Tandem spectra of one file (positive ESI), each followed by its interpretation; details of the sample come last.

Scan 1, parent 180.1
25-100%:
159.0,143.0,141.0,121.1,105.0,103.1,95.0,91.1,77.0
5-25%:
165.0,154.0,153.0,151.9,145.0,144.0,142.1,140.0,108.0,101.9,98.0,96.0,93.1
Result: Best ion formula, uncertain: C10H14NO2+. Eluted at 2.0 min.

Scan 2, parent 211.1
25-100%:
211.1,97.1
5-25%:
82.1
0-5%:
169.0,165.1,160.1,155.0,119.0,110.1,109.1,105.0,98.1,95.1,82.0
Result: C11H19N2O2+; most likely C11H18N2O2 as [M+H]+. No structure assigned. Confidence 0.77. Eluted at 2.1 min.

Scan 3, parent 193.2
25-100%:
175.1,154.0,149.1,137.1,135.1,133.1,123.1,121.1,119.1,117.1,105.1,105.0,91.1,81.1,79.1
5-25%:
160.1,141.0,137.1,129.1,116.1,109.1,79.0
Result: The ion is C13H21O+. Eluted at 2.2 min.

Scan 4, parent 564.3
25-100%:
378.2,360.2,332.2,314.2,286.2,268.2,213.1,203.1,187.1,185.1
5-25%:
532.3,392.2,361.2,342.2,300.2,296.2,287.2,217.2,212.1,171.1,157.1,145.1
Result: C29H42NO10+; most likely C29H41NO10 as [M+H]+. No structure assigned. Confidence 0.79. Eluted at 3.0 min.

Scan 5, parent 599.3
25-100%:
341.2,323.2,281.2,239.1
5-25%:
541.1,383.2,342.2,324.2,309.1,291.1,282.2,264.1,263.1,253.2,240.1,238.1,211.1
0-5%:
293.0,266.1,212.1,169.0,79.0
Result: Best ion formula, uncertain: C33H35N4O7+. A better scan would help confirm this. Confidence 0.57. Eluted at 3.2 min.
Candidates for C33H34N4O7 [M+H]+, with the chance of each: COC1C2(O)C(=O)N3C=CC(C)(C)c4[nH]c5cc(O)ccc5c4C=C3C(=O)N2C23C(CO)C(C)(C)N2c2ccccc2C13O (in silico): 4% | Chrokaramine D, COC1C2(O)C(=O)N3C=CC(C)(C)c4[nH]c5ccccc5c4C=C3C(=O)N2C23C(CO)C(C)(C)N2c2ccc(O)cc2C13O: 4% | COC1C2(O)C(=O)N3C=CC(C)(CO)c4[nH]c5ccccc5c4C=C3C(=O)N2C23C(CO)C(C)(C)N2c2ccccc2C13O (in silico): 3% | not listed: 89%

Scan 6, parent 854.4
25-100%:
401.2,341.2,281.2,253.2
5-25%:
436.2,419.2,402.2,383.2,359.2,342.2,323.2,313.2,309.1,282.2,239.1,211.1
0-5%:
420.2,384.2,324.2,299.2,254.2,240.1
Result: Best ion formula, uncertain: C46H64NO14+. This ion alone may not settle the call. Confidence 0.68. Eluted at 3.3 min.

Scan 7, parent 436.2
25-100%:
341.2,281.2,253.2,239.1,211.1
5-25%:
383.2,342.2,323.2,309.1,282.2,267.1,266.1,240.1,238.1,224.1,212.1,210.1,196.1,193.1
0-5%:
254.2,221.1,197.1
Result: Tentatively COC(=O)C1(C)CCC(=O)C2(C)c3c(O)cc(C(C)C)cc3C(O)C(OC(C)=O)C12 (C23H30O7, [M+NH4]+). Class: Prenol lipids. Confidence 0.68. Eluted at 3.3 min.
Candidates for C23H30O7 [M+NH4]+, with the chance of each: COC(=O)C1(C)CCC(=O)C2(C)c3c(O)cc(C(C)C)cc3C(O)C(OC(C)=O)C12: 68% | not listed: 32%

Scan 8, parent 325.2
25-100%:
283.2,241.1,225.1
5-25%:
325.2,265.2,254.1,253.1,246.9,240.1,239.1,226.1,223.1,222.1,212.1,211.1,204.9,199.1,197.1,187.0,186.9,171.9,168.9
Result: Best ion formula, uncertain: C21H25O3+. Confidence 0.53. Eluted at 3.3 min.

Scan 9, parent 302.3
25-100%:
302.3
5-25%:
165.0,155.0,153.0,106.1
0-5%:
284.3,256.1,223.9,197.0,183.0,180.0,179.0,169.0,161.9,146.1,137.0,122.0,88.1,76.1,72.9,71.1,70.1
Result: Best ion formula, uncertain: C18H40NO2+. Eluted at 3.5 min.

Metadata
Mass spectrometer: Maxis II HD Bruker q-TOF
Run type: standard
Project: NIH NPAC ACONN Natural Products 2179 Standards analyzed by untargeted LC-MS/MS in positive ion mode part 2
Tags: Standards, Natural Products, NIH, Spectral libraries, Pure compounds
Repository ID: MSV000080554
